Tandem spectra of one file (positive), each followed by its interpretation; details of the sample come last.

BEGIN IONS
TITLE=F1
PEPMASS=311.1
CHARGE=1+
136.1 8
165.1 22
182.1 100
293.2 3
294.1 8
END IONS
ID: [M+H]+ of C14H18N2O6; probably Glutamyltyrosine, NC(CCC(=O)NC(Cc1ccc(O)cc1)C(=O)O)C(=O)O or a near isomer. This scan alone may not settle the call. Confidence 0.70. Retention 906 s. Energy setting: 35.
Structure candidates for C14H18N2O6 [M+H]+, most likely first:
  Glutamyltyrosine, NC(CCC(=O)NC(Cc1ccc(O)cc1)C(=O)O)C(=O)O (28%)
  alpha-Glutamyl-Tyrosine, NC(CCC(=O)O)C(=O)NC(Cc1ccc(O)cc1)C(=O)O (5%)
  not listed (67%)

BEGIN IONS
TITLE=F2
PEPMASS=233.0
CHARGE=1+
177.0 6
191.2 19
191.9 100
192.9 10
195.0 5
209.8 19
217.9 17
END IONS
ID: Reads as inorganic or metal-containing ion. Confidence 0.65. Retention 876 s. Energy setting: 35.

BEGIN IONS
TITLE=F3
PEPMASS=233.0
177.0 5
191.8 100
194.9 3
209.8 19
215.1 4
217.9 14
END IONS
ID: Reads as inorganic or metal-containing ion. This scan alone may not settle the call. Confidence 0.78. Retention 939 s. Energy setting: 35.

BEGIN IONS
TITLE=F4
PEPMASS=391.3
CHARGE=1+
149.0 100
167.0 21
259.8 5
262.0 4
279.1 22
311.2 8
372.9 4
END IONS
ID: Ion formula probably C24H39O4+. Retention 874 s. Energy setting: 35.

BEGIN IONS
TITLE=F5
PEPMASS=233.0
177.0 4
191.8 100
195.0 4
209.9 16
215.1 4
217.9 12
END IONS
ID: Reads as inorganic or metal-containing ion. Confidence 0.80. Retention 934 s. Energy setting: 35.

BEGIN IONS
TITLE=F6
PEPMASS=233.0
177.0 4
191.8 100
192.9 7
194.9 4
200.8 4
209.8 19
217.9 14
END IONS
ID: Reads as inorganic or metal-containing ion. This scan alone may not settle the call. Confidence 0.78. Retention 879 s. Energy setting: 35.

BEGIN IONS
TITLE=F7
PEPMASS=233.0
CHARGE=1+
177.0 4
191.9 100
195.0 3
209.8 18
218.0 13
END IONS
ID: Reads as inorganic or metal-containing ion. This scan alone may not settle the call. Confidence 0.78. Retention 882 s. Energy setting: 35.

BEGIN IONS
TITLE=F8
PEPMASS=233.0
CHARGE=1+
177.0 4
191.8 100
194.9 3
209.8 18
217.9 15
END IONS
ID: Reads as inorganic or metal-containing ion. Confidence 0.80. Retention 941 s. Energy setting: 35.

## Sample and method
Listed for the study as a whole: Physcomitrium patens, blank sample
MS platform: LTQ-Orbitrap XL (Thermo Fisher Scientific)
Sample metadata: treatment: 18O treatment; organism: Physcomitrium patens; tissue: gametophore
Title: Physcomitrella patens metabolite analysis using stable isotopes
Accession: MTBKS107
